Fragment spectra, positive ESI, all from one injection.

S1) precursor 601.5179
95.0853 (42.33) C7H11+; 97.1010 (13.55) C7H13+
109.1010 (28.22) C8H13+; 121.1012 (23.77) C9H13+
123.1168 (16.59) C9H15+; 135.1169 (22.06) C10H15+
149.1325 (13.16) C11H17+; 263.2370 (16.44) C18H31O+
265.2526 (19.67) C18H33O+; 601.5190 (100.00) precursor
Which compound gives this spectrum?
Likely formula C39H70O5 ([M+H-H2O]+, ion C39H69O4+). RT = 15.3 min

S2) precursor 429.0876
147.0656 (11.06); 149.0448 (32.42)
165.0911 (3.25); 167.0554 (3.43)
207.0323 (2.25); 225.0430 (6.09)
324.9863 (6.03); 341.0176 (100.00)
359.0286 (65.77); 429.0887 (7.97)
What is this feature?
Likely siloxane background ion. RT = 16.3 min

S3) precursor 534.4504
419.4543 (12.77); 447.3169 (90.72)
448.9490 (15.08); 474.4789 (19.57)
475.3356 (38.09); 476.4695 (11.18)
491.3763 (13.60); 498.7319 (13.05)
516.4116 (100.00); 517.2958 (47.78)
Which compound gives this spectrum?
Best ion formula, uncertain: C33H60NO4+. Some main peaks are unassigned, so the spectrum may be mixed. RT = 15.4 min

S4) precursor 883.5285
265.0492 (2.12); 282.9772 (83.11)
601.4761 (46.63) C38H66O3P+; 623.4890 (100.00) C37H67O7+
641.5057 (8.79) C41H70O3P+
Annotation?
Tentatively the lipid PI 38:6 (C47H79O13P, [M+H]+). A better scan would help confirm this. RT = 15.4 min

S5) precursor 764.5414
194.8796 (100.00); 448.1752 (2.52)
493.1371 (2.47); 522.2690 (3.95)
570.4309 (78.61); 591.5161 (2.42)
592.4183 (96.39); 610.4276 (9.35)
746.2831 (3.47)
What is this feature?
Best ion formula, uncertain: C40H79NO10P+. A better scan would help confirm this. RT = 16.0 min

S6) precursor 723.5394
146.9819 (11.90) C2H5NaO4P+; 500.4834 (2.46)
518.4929 (2.64); 540.4752 (100.00)
664.4678 (41.53) C36H68NNaO6P+ (C3H9N lost); 723.5418 (4.63) precursor
What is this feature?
Tentatively the lipid SM 34:2;O2 (C39H77N2O6P, [M+Na]+). RT = 16.4 min

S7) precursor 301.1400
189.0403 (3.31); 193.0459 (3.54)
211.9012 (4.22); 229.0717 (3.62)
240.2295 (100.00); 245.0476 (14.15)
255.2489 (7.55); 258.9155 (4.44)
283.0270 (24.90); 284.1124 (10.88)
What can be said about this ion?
Best ion formula, uncertain: C16H22NaO4+. A better scan would help confirm this. RT = 14.8 min

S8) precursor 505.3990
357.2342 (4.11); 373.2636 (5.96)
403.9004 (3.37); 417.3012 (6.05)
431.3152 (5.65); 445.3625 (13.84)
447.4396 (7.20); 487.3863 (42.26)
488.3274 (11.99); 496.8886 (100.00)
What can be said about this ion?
Best ion formula, uncertain: C30H53N2O4+. A better scan would help confirm this. Some main peaks are unassigned, so the spectrum may be mixed. RT = 15.9 min

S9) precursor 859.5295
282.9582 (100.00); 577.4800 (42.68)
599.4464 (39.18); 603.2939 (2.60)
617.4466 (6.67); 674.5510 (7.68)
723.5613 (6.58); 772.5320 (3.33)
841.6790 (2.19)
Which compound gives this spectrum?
Best ion formula, uncertain: C43H81NaO13P+. A better scan would help confirm this. RT = 16.7 min

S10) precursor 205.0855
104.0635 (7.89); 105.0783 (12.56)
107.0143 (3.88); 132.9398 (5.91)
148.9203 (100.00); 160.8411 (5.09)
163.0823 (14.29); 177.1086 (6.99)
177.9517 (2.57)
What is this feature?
Best ion formula, uncertain: C12H13O3+. A better scan would help confirm this. Some main peaks are unassigned, so the spectrum may be mixed. RT = 15.5 min

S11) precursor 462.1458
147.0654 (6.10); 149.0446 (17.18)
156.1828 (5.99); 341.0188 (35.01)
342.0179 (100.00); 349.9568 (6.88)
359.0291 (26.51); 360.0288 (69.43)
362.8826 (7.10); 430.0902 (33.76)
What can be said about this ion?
Low-mass fragments fit 149.0446 C5H9O5+, 147.0654 C6H11O4+. RT = 16.2 min

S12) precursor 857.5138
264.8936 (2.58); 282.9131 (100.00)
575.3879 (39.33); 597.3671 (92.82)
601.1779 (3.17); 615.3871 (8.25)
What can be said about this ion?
Best ion formula, uncertain: C43H79NaO13P+. A better scan would help confirm this. RT = 15.1 min

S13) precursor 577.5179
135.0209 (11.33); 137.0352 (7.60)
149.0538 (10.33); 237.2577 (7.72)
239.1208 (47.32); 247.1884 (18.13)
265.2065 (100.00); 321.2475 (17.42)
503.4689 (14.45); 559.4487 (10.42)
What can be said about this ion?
The ion is C37H69O4+. A better scan would help confirm this. Some main peaks are unassigned, so the spectrum may be mixed. RT = 16.6 min

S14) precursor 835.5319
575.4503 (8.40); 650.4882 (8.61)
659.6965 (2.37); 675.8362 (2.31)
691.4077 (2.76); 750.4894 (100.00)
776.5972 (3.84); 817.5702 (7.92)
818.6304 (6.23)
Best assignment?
Best ion formula, uncertain: C43H80O13P+. A better scan would help confirm this. RT = 15.2 min

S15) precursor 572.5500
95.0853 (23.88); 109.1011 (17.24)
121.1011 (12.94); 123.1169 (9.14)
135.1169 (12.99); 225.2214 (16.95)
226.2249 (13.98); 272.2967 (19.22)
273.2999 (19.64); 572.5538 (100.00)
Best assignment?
Low-mass fragments fit 135.1169 C10H15+, 123.1169 C9H15+, 121.1011 C9H13+, 109.1011 C8H13+, 95.0853 C7H11+. RT = 16.0 min

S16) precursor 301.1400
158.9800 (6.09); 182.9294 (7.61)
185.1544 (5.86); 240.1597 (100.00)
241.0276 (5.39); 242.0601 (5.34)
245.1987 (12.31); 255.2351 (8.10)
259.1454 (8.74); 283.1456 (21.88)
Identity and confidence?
The ion is C16H22NaO4+. This ion alone may not settle the call. RT = 15.2 min

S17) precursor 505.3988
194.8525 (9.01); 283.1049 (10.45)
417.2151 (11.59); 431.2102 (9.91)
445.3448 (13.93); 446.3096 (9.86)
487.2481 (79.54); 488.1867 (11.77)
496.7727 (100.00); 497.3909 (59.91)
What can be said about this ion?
Best ion formula, uncertain: C30H53N2O4+. A better scan would help confirm this. Some main peaks are unassigned, so the spectrum may be mixed. RT = 15.2 min

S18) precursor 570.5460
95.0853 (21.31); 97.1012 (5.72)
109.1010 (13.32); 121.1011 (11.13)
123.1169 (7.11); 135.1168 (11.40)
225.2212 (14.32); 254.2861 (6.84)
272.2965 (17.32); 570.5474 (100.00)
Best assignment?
Low-mass fragments fit 135.1168 C10H15+, 123.1169 C9H15+, 121.1011 C9H13+, 109.1010 C8H13+, 97.1012 C7H13+, 95.0853 C7H11+. RT = 15.4 min

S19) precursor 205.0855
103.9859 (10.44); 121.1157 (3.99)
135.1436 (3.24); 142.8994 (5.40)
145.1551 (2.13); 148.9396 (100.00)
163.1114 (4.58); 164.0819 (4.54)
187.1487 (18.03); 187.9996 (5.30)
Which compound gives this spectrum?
The ion is C12H13O3+. A better scan would help confirm this. Some main peaks are unassigned, so the spectrum may be mixed. RT = 16.8 min

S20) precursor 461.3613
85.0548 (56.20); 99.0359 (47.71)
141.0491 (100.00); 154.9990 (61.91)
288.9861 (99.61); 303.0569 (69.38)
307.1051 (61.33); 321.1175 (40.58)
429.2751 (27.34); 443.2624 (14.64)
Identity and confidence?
The ion is C29H49O4+. A better scan would help confirm this. Some main peaks are unassigned, so the spectrum may be mixed. RT = 16.2 min

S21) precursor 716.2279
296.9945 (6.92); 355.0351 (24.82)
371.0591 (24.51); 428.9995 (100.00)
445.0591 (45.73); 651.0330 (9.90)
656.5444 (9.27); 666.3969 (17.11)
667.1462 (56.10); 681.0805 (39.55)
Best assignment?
Likely siloxane background ion. A better scan would help confirm this. RT = 15.1 min

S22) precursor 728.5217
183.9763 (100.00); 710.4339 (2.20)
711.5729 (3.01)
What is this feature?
Best ion formula, uncertain: C40H75NO8P+. RT = 15.3 min

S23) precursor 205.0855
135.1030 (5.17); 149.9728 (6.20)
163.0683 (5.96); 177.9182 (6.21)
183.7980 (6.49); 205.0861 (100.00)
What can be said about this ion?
Best ion formula, uncertain: C12H13O3+. RT = 16.2 min

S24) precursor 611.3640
443.1775 (12.55) C28H28O3P+ (C12H24 lost); 499.2394 (100.00) C32H36O3P+ (C8H16 lost)
500.2422 (3.08); 555.3026 (27.10) C36H44O3P+ (C4H8 lost)
611.3649 (2.16) precursor
Annotation?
Best ion formula, uncertain: C40H52O3P+. RT = 16.3 min.
Ranked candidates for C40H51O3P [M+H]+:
CC(C)(C)c1ccc(OP(Oc2ccc(-c3ccccc3)cc2)Oc2ccc(C(C)(C)C)cc2C(C)(C)C)c(C(C)(C)C)c1 (in silico) 10%
something else 90%

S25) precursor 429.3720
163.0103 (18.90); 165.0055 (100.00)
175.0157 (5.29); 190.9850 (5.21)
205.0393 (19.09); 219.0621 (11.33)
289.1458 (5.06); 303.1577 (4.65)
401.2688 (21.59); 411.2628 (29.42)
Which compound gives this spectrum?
The ion is C29H49O2+. A better scan would help confirm this. Some main peaks are unassigned, so the spectrum may be mixed. RT = 16.6 min

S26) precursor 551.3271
327.0775 (2.88); 383.1407 (27.56) C22H24O4P+ (C12H24 lost)
439.2032 (100.00) C26H32O4P+ (C8H16 lost); 495.2658 (17.99) C30H40O4P+ (C4H8 lost)
Identity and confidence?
Tentatively bis(2,4-ditert-butylphenyl) phenyl phosphate, CC(C)(C)c1ccc(OP(=O)(Oc2ccccc2)Oc2ccc(C(C)(C)C)cc2C(C)(C)C)c(C(C)(C)C)c1 (C34H47O4P, [M+H]+). Likely class: Organic phosphoric acids and derivatives. RT = 15.0 min.
Ranked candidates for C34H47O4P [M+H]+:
bis(2,4-ditert-butylphenyl) phenyl phosphate, CC(C)(C)c1ccc(OP(=O)(Oc2ccccc2)Oc2ccc(C(C)(C)C)cc2C(C)(C)C)c(C(C)(C)C)c1 55%
something else 45%

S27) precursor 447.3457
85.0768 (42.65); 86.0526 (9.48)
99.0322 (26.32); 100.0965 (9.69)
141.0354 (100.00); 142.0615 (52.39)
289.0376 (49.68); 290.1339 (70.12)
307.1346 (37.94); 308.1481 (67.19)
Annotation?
Best ion formula, uncertain: C28H47O4+. A better scan would help confirm this. Some main peaks are unassigned, so the spectrum may be mixed. RT = 15.2 min

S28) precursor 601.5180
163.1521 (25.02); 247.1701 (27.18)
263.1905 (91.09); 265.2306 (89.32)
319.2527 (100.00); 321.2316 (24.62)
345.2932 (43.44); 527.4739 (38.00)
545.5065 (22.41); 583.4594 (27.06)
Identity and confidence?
Best ion formula, uncertain: C39H69O4+. A better scan would help confirm this. Some main peaks are unassigned, so the spectrum may be mixed. RT = 15.6 min

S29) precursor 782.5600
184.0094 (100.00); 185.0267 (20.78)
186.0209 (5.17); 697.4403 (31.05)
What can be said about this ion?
Best ion formula, uncertain: C44H79NO8P+. What was isolated is the M+2 isotope of that ion. RT = 16.1 min

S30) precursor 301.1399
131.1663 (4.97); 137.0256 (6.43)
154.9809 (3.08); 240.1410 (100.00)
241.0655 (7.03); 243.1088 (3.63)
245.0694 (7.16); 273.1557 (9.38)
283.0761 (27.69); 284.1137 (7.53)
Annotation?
The ion is C16H22NaO4+. This ion alone may not settle the call. RT = 16.1 min

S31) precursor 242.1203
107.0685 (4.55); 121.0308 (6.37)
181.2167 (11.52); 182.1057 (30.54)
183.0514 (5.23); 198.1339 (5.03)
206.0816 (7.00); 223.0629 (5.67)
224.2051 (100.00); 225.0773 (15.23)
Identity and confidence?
Best ion formula, uncertain: C12H20NO2S+. A better scan would help confirm this. Some main peaks are unassigned, so the spectrum may be mixed. RT = 14.6 min

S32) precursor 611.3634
443.1772 (12.51) C28H28O3P+ (C12H24 lost); 499.2392 (100.00) C32H36O3P+ (C8H16 lost)
555.3019 (22.25) C36H44O3P+ (C4H8 lost)
Identity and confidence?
Best ion formula, uncertain: C40H52O3P+. RT = 15.8 min.
Ranked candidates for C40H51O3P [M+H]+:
CC(C)(C)c1ccc(OP(Oc2ccc(-c3ccccc3)cc2)Oc2ccc(C(C)(C)C)cc2C(C)(C)C)c(C(C)(C)C)c1 (in silico) 10%
something else 90%

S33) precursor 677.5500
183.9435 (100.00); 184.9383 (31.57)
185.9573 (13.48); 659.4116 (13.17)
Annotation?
Likely inorganic or metal-containing ion. A better scan would help confirm this. RT = 16.1 min

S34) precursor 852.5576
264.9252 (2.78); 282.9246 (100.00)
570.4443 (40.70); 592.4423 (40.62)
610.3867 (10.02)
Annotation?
Best ion formula, uncertain: C43H83NO13P+. This ion alone may not settle the call. Some main peaks are unassigned, so the spectrum may be mixed. RT = 15.6 min

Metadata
Sample origin: Homo sapiens
Mass spectrometer: LTQ Velos ETD
Clinical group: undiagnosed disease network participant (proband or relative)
Method: LC-MS/MS lipidomics positive mode
Material: blood plasma
Data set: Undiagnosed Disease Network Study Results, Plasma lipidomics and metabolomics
